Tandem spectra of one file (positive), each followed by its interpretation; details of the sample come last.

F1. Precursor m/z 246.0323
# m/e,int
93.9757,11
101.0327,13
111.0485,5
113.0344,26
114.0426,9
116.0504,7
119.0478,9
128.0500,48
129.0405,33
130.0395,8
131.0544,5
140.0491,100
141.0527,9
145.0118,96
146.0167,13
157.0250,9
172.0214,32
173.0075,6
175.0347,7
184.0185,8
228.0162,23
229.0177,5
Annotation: Ranked ion formulas (unconfirmed): C11H8N3O2S+, score 0.28. Low-mass fragments fit 101.0327 C3H5N2O2+. Eluted at 787 s.

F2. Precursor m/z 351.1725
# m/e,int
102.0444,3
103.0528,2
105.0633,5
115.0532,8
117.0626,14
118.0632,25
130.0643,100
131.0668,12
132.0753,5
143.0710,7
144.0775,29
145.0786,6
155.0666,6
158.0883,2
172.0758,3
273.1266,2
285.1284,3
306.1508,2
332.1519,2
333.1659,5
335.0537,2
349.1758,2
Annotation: Peaks explained: 143.0710 C7H11O3+, 130.0643 C9H8N+, 118.0632 C8H8N+, 115.0532 C9H7+. Ion formula probably C21H23N2O3+. Confidence 0.61. Eluted at 791 s.
Candidates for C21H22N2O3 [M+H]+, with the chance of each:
- OCCc1c(C(c2c[nH]c3ccccc23)C(O)CO)[nH]c2ccccc12 (0.20)
- 5,5-bis(1H-indol-3-yl)pentane-1,2,3-triol, OCC(O)C(O)CC(c1c[nH]c2ccccc12)c1c[nH]c2ccccc12 (0.03)
- other (0.77)

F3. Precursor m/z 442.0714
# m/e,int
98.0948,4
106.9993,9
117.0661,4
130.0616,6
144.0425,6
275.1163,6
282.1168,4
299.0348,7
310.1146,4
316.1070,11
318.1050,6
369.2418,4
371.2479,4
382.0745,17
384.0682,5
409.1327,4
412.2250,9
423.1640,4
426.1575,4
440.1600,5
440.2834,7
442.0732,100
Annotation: Low-mass fragments fit 98.0948 C6H12N+. Eluted at 805 s.

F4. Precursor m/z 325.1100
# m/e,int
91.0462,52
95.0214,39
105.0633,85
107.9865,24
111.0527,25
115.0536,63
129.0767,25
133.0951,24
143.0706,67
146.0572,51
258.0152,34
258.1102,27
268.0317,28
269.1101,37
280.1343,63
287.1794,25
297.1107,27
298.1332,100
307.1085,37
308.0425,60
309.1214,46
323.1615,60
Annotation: Precursor loses CO to 297.1107. Low-mass fragments fit 133.0951 C5H13N2O2+. Eluted at 808 s.

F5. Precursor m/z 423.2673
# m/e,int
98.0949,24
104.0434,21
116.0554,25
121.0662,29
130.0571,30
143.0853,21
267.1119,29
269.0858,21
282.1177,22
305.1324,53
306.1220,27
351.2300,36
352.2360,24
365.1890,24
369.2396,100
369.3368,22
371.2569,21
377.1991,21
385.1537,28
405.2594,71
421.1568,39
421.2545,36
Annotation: Ranked ion formulas (unconfirmed): C23H39N2O3S+, score 0.24. Low-mass fragments fit 98.0949 C6H12N+. Eluted at 809 s.

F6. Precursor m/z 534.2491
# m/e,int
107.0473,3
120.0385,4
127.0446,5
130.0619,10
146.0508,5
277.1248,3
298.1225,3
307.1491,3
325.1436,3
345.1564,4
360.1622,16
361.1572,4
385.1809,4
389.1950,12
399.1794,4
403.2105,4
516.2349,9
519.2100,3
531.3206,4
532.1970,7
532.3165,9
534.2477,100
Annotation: Ranked ion formulas (unconfirmed): C23H40N3O9S+, score 0.13. Precursor loses H2O to 516.2349. Eluted at 817 s.

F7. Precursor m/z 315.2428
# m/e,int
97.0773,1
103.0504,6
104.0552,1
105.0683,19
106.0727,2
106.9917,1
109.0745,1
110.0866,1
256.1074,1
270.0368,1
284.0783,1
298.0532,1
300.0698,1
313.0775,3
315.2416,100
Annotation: Ranked ion formulas (unconfirmed): C20H31N2O+, score 0.25. Eluted at 820 s.

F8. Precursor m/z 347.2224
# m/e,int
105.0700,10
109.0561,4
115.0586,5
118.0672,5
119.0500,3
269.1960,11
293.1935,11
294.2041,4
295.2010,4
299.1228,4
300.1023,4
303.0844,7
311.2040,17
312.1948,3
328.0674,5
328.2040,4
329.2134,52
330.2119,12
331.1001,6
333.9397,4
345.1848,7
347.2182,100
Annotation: Peaks explained: 329.2134 C21H29O3+, 119.0500 C8H7O+, 105.0700 C8H9+. The ion is C21H31O4+. Eluted at 828 s.

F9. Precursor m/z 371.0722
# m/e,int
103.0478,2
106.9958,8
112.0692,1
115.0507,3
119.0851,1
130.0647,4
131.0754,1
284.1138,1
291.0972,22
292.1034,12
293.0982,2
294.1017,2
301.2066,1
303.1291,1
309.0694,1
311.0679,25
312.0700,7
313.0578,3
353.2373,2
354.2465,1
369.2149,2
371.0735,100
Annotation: Ranked ion formulas (unconfirmed): C15H19N2O5S2+, score 0.09. Low-mass fragments fit 103.0478 C3H7N2O2+. Eluted at 837 s.

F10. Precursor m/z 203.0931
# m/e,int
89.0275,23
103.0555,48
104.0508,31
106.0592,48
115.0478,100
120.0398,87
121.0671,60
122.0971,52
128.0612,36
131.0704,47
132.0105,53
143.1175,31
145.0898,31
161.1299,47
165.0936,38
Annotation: Precursor loses C2H5NO2 to 128.0612. Low-mass fragments fit 122.0971 C8H12N+. Eluted at 841 s.

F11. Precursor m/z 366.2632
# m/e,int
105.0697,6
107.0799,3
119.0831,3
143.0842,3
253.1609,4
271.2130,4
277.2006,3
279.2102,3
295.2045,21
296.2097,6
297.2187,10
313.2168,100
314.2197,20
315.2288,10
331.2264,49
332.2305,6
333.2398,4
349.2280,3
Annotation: Ranked ion formulas (unconfirmed): C21H36NO4+, score 0.74. Precursor loses H2O + NH3 to 331.2264. Eluted at 844 s.

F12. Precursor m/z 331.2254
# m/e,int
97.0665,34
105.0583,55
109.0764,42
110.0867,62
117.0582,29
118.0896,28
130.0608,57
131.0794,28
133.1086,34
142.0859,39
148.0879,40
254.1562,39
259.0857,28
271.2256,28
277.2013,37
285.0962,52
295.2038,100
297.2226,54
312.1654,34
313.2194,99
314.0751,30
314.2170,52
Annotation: Ion formula probably C21H31O3+. This spectrum alone may not be enough to confirm it. Some main peaks are unassigned, so the spectrum may be mixed. Eluted at 847 s.

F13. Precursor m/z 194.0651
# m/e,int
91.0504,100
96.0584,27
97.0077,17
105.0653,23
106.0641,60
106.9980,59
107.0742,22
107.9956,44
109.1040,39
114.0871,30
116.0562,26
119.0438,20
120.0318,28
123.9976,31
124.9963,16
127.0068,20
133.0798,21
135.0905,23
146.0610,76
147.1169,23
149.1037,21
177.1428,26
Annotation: Precursor loses CH4S to 146.0610. Eluted at 850 s.

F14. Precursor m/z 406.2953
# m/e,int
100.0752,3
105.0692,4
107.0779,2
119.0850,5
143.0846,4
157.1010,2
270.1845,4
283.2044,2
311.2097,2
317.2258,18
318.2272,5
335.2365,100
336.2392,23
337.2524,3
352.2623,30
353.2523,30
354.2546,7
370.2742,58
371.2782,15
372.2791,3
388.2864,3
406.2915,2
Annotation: Main product ions: 370.2742 C24H36NO2+, 352.2623 C24H34NO+, 335.2365 C24H31O+, 317.2258 C24H29+, 119.0850 C9H11+. Ion formula probably C24H40NO4+. Confidence 0.59. Eluted at 854 s.
Candidates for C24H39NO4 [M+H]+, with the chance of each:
- CC(CCC(N)=O)C1CCC2C3C(=O)CC4CC(O)CCC4(C)C3CC(O)C12C (in silico) (0.18)
- other (0.82)

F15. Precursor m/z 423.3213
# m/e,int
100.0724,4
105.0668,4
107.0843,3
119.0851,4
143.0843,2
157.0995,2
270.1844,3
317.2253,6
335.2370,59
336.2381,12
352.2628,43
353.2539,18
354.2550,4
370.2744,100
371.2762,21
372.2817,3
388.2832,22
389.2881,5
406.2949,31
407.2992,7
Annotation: Assigned ions: 406.2949 C24H40NO4+, 370.2744 C24H36NO2+, 352.2628 C24H34NO+. Ion formula probably C24H43N2O4+. Class: Steroids and steroid derivatives. Confidence 0.84. Eluted at 855 s.

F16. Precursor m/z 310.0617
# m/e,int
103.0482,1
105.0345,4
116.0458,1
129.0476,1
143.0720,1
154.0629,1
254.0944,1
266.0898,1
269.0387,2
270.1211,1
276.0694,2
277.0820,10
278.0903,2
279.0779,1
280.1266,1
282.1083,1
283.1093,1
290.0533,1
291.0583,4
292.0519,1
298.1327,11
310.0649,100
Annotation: Precursor loses H2O to 292.0519. Low-mass fragments fit 103.0482 C3H7N2O2+. Eluted at 870 s.

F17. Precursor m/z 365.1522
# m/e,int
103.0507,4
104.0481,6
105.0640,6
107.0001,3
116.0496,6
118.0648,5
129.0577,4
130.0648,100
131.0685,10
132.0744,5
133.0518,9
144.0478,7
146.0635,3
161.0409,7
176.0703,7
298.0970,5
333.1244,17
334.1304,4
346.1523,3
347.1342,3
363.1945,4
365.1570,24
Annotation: Precursor loses CH4O to 333.1244. Low-mass fragments fit 105.0640 C3H9N2O2+. Eluted at 873 s.

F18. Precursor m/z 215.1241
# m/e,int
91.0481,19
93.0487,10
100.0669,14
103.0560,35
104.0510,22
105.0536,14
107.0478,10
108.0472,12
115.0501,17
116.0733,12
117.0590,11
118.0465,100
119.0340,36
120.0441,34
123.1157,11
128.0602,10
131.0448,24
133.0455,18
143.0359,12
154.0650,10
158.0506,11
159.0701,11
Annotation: Low-mass fragments fit 105.0536 C4H9O3+. Eluted at 880 s.

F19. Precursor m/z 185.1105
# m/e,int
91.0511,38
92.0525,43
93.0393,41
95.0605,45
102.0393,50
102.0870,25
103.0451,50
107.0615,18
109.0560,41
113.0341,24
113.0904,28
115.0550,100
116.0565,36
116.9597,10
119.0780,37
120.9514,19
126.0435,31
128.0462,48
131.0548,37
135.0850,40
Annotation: Precursor loses C6H6 to 107.0615. Low-mass fragments fit 95.0605 C5H7N2+. Eluted at 885 s.

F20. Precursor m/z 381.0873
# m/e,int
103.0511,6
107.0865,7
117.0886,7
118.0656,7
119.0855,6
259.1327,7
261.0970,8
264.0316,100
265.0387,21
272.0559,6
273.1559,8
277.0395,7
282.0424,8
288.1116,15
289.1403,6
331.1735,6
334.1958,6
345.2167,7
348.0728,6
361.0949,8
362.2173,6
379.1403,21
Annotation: Ranked ion formulas (unconfirmed): C15H17N4O6S+, score 0.10. Low-mass fragments fit 107.0865 C8H11+. Eluted at 886 s.

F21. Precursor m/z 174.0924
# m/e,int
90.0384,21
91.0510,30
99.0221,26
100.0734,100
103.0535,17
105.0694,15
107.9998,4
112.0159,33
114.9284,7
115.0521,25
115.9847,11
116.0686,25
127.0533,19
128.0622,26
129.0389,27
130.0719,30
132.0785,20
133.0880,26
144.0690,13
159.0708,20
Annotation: Ion formula probably C11H12NO+. This scan alone may not settle the call. Some main peaks are unassigned, so the spectrum may be mixed. Eluted at 887 s.

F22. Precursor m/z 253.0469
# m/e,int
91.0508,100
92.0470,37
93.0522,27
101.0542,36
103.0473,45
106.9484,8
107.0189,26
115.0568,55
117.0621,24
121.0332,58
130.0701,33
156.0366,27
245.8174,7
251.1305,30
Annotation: Ranked ion formulas (unconfirmed): C8H11F2N2O3S+, score 0.15. Eluted at 894 s.

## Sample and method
Sample origin: Bacteria (unidentified marine isolate)
Acquired on: micrOTOF-Q II
Preparation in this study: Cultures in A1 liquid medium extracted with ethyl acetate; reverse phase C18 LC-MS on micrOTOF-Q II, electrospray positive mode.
Study design: Marine bacteria isolates were grown in A1 liquid medium and extracted with ethyl acetate for molecular networking. Isolates are annotated with insecticidal and cytotoxic activity and origin.
Method: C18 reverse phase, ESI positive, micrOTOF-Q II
Medium: A1 liquid medium
Material: bacterial culture extract
Extract: ethyl acetate
Insecticidal activity class: C
Project: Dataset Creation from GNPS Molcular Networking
